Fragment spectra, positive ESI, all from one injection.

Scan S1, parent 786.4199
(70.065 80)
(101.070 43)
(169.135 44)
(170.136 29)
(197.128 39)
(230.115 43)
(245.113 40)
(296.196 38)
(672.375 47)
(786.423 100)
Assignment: Low-mass fragments fit 169.135 C9H17N2O+. Observed at 10.6 min.

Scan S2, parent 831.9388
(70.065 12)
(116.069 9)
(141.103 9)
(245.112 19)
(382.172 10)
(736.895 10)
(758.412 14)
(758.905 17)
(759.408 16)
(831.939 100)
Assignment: Low-mass fragments fit 141.103 C7H13N2O+, 70.065 C4H8N+. Observed at 10.7 min.

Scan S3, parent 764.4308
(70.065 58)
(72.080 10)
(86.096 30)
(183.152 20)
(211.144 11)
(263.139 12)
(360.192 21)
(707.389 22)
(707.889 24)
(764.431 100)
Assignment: Low-mass fragments fit 86.096 C5H12N+. Observed at 10.8 min.

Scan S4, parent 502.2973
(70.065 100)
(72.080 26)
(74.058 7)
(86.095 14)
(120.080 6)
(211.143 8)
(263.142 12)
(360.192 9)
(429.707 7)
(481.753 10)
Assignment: Low-mass fragments fit 72.080 C4H10N+, 70.065 C4H8N+. Observed at 10.8 min.

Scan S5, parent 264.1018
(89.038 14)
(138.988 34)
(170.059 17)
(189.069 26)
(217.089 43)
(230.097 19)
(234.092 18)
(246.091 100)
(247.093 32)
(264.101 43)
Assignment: C17H14NO2+; most likely C17H13NO2 as [M+H]+. No structure assigned. Observed at 10.8 min.

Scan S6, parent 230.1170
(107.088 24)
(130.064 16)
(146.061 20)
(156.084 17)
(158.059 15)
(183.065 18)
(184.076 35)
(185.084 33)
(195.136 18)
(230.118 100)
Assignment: Losses from the precursor: C2H6O to 184.076. Observed at 10.9 min.

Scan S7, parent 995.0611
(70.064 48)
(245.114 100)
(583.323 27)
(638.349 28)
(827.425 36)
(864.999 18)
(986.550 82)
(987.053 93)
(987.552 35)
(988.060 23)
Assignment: No confident match or formula. Observed at 10.9 min.

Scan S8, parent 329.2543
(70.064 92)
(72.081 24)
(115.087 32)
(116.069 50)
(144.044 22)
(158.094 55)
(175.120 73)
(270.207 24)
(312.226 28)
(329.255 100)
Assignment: C16H33N4O3+; most likely C16H32N4O3 as [M+H]+. No structure assigned. Observed at 11.1 min.

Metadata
Species: Pseudomonas aeruginosa
MS platform: timsTOF Pro
Run details: material: bacterial cell pellet; method: reversed-phase C18 LC-MS, ESI positive, timsTOF Pro; time: grown to OD600 about 2; medium: LB medium; strain: isolate MHH16563; extract: methanol
Study: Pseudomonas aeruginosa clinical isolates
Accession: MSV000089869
